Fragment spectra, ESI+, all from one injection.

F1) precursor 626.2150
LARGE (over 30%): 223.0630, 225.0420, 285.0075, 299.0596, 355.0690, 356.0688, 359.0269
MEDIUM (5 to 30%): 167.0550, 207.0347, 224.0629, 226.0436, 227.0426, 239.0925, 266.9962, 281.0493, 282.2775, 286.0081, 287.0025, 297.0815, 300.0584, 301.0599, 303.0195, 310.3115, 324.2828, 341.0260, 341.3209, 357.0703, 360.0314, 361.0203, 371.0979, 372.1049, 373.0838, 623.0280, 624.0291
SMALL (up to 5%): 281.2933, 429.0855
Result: Reads as siloxane background ion. Estimated probability 0.95. tR 9.9 min.

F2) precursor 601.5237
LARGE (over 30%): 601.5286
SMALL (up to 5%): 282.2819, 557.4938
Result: C36H70N2NaO3+; most likely C36H70N2O3 as [M+Na]+. No structure assigned. This ion alone may not settle the call. Estimated probability 0.78. tR 9.9 min.
Fragment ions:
  557.4938 C35H66NaO3+ loss of CH4N2
  601.5286 precursor

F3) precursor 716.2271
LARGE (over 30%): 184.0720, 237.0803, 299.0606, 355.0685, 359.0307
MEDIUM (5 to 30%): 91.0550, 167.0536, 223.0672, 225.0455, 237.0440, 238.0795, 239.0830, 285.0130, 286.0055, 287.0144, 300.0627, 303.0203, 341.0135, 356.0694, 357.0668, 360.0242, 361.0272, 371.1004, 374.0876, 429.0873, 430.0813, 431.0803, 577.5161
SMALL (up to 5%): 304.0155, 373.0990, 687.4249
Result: Reads as siloxane background ion. Estimated probability 0.95. tR 10.0 min.

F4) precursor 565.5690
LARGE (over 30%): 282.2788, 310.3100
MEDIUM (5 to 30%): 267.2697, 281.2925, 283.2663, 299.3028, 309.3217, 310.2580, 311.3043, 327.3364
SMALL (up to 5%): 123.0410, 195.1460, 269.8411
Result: Likely N-[2-(hexadecanoylamino)ethyl]octadecanamide, CCCCCCCCCCCCCCCCCC(=O)NCCNC(=O)CCCCCCCCCCCCCCC or a close isomer (C36H72N2O2, [M+H]+). Estimated probability 0.71. tR 10.0 min.
Chance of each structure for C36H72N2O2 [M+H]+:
  N-[2-(hexadecanoylamino)ethyl]octadecanamide, CCCCCCCCCCCCCCCCCC(=O)NCCNC(=O)CCCCCCCCCCCCCCC 71%
  something else 29%
Fragment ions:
  267.2697 C18H35O+
  281.2925 C18H37N2+
  282.2788 C18H36NO+
  299.3028 C18H39N2O+
  310.3100 C20H40NO+
  311.3043 C19H39N2O+
  327.3364 C20H43N2O+

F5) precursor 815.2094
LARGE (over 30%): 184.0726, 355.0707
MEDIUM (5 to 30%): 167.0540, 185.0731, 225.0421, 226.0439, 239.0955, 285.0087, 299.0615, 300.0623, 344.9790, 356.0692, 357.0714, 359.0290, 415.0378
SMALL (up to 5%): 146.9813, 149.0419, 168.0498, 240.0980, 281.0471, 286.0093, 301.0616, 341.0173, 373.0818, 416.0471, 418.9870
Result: Reads as siloxane background ion. A better scan would help confirm this. Estimated probability 0.93. tR 10.0 min.

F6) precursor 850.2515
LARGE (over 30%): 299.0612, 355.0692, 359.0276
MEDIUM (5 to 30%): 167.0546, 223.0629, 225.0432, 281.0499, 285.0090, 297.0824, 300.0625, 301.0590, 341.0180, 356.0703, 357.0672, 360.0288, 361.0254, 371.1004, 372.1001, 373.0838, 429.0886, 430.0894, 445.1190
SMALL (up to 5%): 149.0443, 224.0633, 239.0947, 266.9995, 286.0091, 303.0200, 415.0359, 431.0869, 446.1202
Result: Reads as siloxane background ion. Estimated probability 0.95. tR 10.0 min.

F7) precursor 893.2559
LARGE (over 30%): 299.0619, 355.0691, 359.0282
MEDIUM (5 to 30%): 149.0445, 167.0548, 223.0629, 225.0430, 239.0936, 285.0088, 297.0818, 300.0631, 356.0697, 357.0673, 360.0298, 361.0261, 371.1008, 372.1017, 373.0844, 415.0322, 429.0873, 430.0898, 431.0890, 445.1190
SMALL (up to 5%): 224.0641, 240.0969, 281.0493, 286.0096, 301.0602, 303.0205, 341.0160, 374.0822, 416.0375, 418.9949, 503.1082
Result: Reads as siloxane background ion. Estimated probability 0.95. tR 10.0 min.

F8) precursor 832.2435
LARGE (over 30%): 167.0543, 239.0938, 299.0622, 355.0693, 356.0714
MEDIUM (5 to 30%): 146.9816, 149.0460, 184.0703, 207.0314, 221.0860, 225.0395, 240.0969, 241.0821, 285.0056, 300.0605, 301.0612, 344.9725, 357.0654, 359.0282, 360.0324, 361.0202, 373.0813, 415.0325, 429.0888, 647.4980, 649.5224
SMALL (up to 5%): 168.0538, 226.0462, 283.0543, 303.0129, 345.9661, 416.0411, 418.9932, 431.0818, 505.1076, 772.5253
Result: Reads as siloxane background ion. Estimated probability 0.95. tR 10.2 min.

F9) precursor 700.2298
LARGE (over 30%): 223.0639, 285.0084, 299.0612, 355.0678, 359.0266
MEDIUM (5 to 30%): 167.0559, 224.0623, 225.0420, 239.0956, 266.9970, 281.0510, 286.0102, 287.0126, 297.0809, 300.0623, 301.0575, 303.0161, 304.0205, 342.9922, 356.0683, 357.0646, 360.0282, 361.0279, 371.0981, 373.0821, 429.0875
SMALL (up to 5%): 184.0752, 282.0537, 283.0292, 297.0431, 341.0113, 344.9705, 357.0282, 372.0962, 415.0358, 430.0914
Result: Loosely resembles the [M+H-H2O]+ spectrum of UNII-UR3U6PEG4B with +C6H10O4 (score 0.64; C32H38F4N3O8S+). tR 10.3 min.

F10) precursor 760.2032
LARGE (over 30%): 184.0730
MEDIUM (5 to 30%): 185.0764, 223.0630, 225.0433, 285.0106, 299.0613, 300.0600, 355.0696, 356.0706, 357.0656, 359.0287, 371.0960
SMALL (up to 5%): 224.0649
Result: Reads as siloxane background ion. Estimated probability 0.95. tR 10.3 min.

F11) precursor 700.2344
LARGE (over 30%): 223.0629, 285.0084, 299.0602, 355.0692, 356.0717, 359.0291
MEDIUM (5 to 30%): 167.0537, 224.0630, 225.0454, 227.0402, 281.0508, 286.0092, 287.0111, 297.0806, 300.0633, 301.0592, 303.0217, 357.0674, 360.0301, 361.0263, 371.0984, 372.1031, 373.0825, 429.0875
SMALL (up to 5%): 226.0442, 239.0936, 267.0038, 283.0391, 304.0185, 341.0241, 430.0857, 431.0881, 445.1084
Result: Reads as siloxane background ion. Estimated probability 0.95. tR 10.3 min.

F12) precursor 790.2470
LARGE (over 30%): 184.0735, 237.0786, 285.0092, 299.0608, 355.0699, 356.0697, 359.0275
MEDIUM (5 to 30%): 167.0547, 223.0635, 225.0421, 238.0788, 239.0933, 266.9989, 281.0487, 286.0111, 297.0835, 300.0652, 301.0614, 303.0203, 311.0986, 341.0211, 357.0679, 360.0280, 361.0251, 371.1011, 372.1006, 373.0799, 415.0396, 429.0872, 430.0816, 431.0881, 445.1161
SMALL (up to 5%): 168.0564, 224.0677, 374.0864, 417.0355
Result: Reads as siloxane background ion. Estimated probability 0.95. tR 10.3 min.

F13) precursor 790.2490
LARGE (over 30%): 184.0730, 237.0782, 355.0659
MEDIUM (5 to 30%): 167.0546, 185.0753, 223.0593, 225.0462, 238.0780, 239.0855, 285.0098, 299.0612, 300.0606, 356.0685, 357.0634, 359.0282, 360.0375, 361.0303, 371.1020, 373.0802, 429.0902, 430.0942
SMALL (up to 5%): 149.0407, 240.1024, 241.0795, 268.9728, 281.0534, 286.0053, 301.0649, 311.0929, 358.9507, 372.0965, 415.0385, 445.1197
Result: Reads as siloxane background ion. Estimated probability 0.95. tR 10.3 min.

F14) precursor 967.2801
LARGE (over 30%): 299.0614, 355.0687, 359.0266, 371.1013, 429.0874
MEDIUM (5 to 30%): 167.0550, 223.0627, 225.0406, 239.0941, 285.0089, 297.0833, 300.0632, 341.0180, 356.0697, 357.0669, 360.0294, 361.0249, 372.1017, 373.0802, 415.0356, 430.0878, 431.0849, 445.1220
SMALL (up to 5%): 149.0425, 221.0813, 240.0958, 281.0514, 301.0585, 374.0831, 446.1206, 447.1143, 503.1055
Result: Reads as siloxane background ion. Estimated probability 0.95. tR 10.4 min.

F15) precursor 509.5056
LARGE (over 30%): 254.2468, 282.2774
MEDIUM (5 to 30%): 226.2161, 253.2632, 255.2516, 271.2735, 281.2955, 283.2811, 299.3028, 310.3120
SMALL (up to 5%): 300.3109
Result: Tentatively N-[2-(tetradecanoylamino)ethyl]hexadecanamide, CCCCCCCCCCCCCCCC(=O)NCCNC(=O)CCCCCCCCCCCCC or a related isomer (C32H64N2O2, [M+H]+). Likely class: Fatty Acyls. Estimated probability 0.50. tR 10.4 min.
Chance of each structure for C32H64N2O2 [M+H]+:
  N-[2-(tetradecanoylamino)ethyl]hexadecanamide, CCCCCCCCCCCCCCCC(=O)NCCNC(=O)CCCCCCCCCCCCC 50%
  something else 50%
Fragment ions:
  226.2161 C14H28NO+
  253.2632 C16H33N2+
  254.2468 C16H32NO+
  271.2735 C16H35N2O+
  281.2955 C18H37N2+
  282.2774 C18H36NO+
  299.3028 C18H39N2O+
  310.3120 C20H40NO+

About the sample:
MS platform: maXis
Run type: blank
Project: S aureus infection biomarkers
